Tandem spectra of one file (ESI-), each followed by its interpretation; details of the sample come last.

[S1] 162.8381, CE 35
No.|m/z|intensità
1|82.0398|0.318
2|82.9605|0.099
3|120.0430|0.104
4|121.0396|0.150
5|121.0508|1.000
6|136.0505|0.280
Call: No confident match or formula. Eluted at 12.2 min.

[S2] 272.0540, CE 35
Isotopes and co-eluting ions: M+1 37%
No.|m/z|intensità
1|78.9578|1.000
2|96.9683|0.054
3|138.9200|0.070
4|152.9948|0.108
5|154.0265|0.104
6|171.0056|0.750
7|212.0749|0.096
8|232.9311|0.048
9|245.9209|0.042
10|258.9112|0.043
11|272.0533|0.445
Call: No confident match or formula. Eluted at 12.3 min.

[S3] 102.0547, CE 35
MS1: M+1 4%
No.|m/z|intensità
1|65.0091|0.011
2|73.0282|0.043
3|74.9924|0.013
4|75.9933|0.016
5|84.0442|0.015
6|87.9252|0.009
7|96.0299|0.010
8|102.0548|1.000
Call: Mass differences fit H2O to 84.0442. Fragments with one fitting formula: 84.0442 C4H6NO-, 73.0282 C3H5O2-. Eluted at 12.5 min.

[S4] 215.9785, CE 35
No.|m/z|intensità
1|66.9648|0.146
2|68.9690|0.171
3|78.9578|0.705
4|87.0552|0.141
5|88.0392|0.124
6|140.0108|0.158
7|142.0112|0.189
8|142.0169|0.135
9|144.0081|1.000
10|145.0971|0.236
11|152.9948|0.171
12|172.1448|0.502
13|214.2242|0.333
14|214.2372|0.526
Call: Not annotated. Eluted at 12.5 min.

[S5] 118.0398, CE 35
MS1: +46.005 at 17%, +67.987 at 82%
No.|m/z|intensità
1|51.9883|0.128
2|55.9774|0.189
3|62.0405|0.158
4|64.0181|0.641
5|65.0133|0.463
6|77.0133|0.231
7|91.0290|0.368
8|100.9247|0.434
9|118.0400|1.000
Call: Mass differences fit HCN to 91.0290. Fragments with one fitting formula: 91.0290 C5H3N2-, 64.0181 C4H2N-. Eluted at 12.7 min.

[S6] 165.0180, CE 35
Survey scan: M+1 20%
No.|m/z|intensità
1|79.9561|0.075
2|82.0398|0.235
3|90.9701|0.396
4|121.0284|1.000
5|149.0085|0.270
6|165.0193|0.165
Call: Mass differences fit CO2 to 121.0284. Fragments with one fitting formula: 82.0398 C3H4N3-. Eluted at 12.8 min.

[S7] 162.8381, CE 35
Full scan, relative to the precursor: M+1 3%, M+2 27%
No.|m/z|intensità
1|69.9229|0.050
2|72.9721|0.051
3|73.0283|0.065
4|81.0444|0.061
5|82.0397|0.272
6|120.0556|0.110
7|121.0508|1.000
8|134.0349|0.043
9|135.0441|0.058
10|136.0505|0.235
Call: Unknown. Eluted at 13.0 min.

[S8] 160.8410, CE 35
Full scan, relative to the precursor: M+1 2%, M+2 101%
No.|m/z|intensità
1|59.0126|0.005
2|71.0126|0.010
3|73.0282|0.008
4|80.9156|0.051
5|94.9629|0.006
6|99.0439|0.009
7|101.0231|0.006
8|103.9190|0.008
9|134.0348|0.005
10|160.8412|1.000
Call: Unassigned. Eluted at 13.0 min.

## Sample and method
Acquired on: Q Exactive
Setting: Puget Sound seawater, 8 m depth, summer
Latitude and longitude as deposited: 48.15 N, 123.01 W
Material: marine particulate matter on filter
Time: 48 hours
Treatment: 13C7,15N-labelled homarine
Dose: 90 nM
Method: HILIC negative mode DDA
Title: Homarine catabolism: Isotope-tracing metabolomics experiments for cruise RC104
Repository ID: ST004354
